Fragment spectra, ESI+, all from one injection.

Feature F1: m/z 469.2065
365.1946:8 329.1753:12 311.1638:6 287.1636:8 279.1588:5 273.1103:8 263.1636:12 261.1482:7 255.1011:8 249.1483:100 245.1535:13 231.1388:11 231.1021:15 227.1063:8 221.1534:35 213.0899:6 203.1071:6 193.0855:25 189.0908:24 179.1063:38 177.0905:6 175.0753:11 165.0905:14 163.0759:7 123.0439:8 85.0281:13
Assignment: Fragments with one fitting formula: 165.0905 C10H13O2+, 123.0439 C7H7O2+, 85.0281 C4H5O2+. RT = 675 s

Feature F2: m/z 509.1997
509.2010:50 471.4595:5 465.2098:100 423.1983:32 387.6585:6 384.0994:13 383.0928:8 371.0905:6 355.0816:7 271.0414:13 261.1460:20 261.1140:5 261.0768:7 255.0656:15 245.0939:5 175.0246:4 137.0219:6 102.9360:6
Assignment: Likely formula C23H34O11 ([M+Na]+, ion C23H34NaO11+). RT = 676 s

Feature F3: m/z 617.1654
412.0040:6 315.0850:14[C17H15O6+] 285.0762:7 121.0279:100[C7H5O2+]
Assignment: Ion formula probably C33H29O12+. RT = 688 s.
Ranked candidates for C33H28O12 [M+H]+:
O=C(OCCC(OC(=O)c1ccc(O)cc1)C(COC(=O)c1ccc(O)cc1)OC(=O)c1ccc(O)cc1)c1ccc(O)cc1: 0.08
O=C(OCC(COC(=O)c1cccc(O)c1)(COC(=O)c1cccc(O)c1)COC(=O)c1cccc(O)c1)c1cccc(O)c1: 0.05
O=C(OCC(COC(=O)c1ccccc1O)(COC(=O)c1ccccc1O)COC(=O)c1ccccc1O)c1ccccc1O: 0.04
O=C(OCC(COC(=O)c1ccc(O)cc1)(COC(=O)c1ccc(O)cc1)COC(=O)c1ccc(O)cc1)c1ccc(O)cc1: 0.04
other: 0.79

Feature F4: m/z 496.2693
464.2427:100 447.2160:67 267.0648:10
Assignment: Neutral losses: CH4O to 464.2427. Formula candidates: C29H38NO6+ 0.83. Under C29H38NO6+: peaks explained: 464.2427 C28H34NO5+, 447.2160 C28H31O5+, 267.0648 C16H11O4+. RT = 691 s

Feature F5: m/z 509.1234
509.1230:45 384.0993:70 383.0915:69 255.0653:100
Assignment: Ion formula probably C30H21O8+. This ion alone may not settle the call. RT = 692 s

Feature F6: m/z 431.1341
269.0807:100[C16H13O4+ (loss of C6H10O5)] 269.0477:5 121.0278:5[C7H5O2+]
Assignment: Ion formula probably C22H23O9+. RT = 694 s

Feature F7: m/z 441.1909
419.1199:4 409.1645:98[C24H25O6+ (loss of CH4O)] 391.1538:100[C24H23O5+ (loss of CH6O2)] 373.1440:4 267.0651:30[C16H11O4+ (loss of C9H18O3)] 255.0644:4
Assignment: Likely formula C25H28O7 ([M+H]+, ion C25H29O7+). RT = 701 s

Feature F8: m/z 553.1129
535.1011:23[C31H19O9+ (loss of H2O)] 520.0778:18[C30H16O9+•] 509.1210:5[C30H21O8+ (loss of CO2)] 507.1068:77[C30H19O8+ (loss of CH2O2)] 492.0856:7 479.1118:25[C29H19O7+ (loss of C2H2O3)] 476.0885:6 465.0958:7[C28H17O7+ (loss of C3H4O3)] 463.1170:30[C29H19O6+ (loss of C2H2O4)] 448.0895:4 437.1030:6 433.0913:100[C24H17O8+ (loss of C7H4O2)] 418.0670:16[C23H14O8+•] 405.0964:69[C23H17O7+ (loss of C8H4O3)] 390.0730:5 377.1006:3 373.0730:3 361.1093:4 321.0756:18[C19H13O5+] 269.0809:3 121.0276:67[C7H5O2+]
Assignment: Likely formula C31H20O10 ([M+H]+, ion C31H21O10+). RT = 720 s

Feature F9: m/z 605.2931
605.2933:100[C30H46NaO11+ precursor] 561.3036:41 519.3661:3 519.2924:98[C27H44NaO8+ (loss of C3H2O3)] 187.1266:4
Assignment: Ion formula probably C30H46NaO11+. RT = 720 s

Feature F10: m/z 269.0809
269.0807:100[C16H13O4+ precursor] 254.0570:25[C15H10O4+•] 226.0620:21[C14H10O3+•] 147.0011:1 127.0757:1 105.0712:1
Assignment: Likely formula C16H12O4 ([M+H]+, ion C16H13O4+). Class: Flavonoids. RT = 721 s.
Ranked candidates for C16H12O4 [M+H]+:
Trigraecum, COc1cc2c(=O)cc(-c3ccccc3)oc2cc1O: 0.06
Tectochrysin, COc1cc(O)c2c(=O)cc(-c3ccccc3)oc2c1: 0.04
other: 0.90

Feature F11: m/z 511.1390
511.1378:23[C30H23O8+ precursor] 393.0964:5[C22H17O7+ (loss of C8H6O)] 385.1072:44 375.0862:3 267.0652:21[C16H11O4+] 257.0808:10[C15H13O4+] 257.0451:3 255.0653:100[C15H11O4+]
Assignment: Ion formula probably C30H23O8+. RT = 724 s

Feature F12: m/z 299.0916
179.0699:48[C10H11O3+ (loss of C7H4O2)] 173.5053:16 149.0595:6[C9H9O2+ (loss of C8H6O3)] 121.0279:100[C7H5O2+ (loss of C10H10O3)] 109.6752:4 87.6017:5
Assignment: The ion is C17H15O5+. RT = 726 s

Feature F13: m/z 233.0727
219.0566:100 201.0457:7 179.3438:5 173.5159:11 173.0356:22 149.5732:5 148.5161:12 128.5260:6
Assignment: Likely calcium adduct ion: CaC11H15NO2+. RT = 728 s

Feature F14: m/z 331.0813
299.0557:6 179.0334:14[C9H7O4+ (loss of C8H8O3)] 173.5100:19 164.2644:3 121.0279:100[C7H5O2+] 84.8556:4 80.7078:3
Assignment: The ion is C17H15O7+. RT = 731 s

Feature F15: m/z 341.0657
299.0543:13[C16H11O6+ (loss of C2H2O)] 281.0443:100[C16H9O5+ (loss of C2H4O2)] 173.5199:6 173.5010:12
Assignment: The ion is C18H13O7+. RT = 738 s

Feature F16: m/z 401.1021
401.1018:50[C24H17O6+ precursor] 307.0616:7 281.0806:55[C17H13O4+ (loss of C7H4O2)] 281.0464:4 121.0279:100[C7H5O2+] 119.0488:13[C8H7O+] 105.0694:17[C8H9+]
Assignment: Ion formula probably C24H17O6+. RT = 742 s

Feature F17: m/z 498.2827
429.8337:7 326.2701:13 323.9902:6 313.2736:100[C19H37O3+ (loss of C3H8NO6P)] 217.9105:6 155.0104:13[C3H8O5P+] 119.8344:5 106.0494:7[C3H8NO3+] 88.0386:10[C3H6NO2+]
Assignment: Probably LPS 16:0, C22H44NO9P, as [M+H]+. RT = 757 s

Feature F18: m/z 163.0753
117.0694:42[C9H9+ (loss of CH2O2)] 116.9655:8 115.0539:15[C9H7+ (loss of CH4O2)] 107.0851:5[C8H11+ (loss of C2O2)] 105.0330:100[C7H5O+ (loss of C3H6O)] 95.0488:36[C6H7O+ (loss of C4H4O)] 91.0537:5[C7H7+ (loss of C3H4O2)] 88.8663:5
Assignment: [M+H]+ of C10H10O2; best candidate, uncertain: Allyl benzoate, C=CCOC(=O)c1ccccc1. RT = 764 s.
Ranked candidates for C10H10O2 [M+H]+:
Allyl benzoate, C=CCOC(=O)c1ccccc1: 0.64
Benzoylacetone, CC(=O)CC(=O)c1ccccc1: 0.05
other: 0.31

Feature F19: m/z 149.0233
149.0229:64[C8H5O3+ precursor] 121.0392:60 121.0280:100[C7H5O2+ (loss of CO)] 111.0436:59 103.0531:5 93.0330:26[C6H5O+ (loss of C2O2)] 91.0991:4 91.0535:5
Assignment: The ion is C8H5O3+. This scan alone may not settle the call. RT = 778 s

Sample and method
Organism: Sorghum bicolor
MS platform: Orbitrap Fusion
Strain: accession PI56
Material: root
Method: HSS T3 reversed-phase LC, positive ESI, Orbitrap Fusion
Dataset: Sorghum Root Metabolomics
Keywords: Sorghum, root, plant
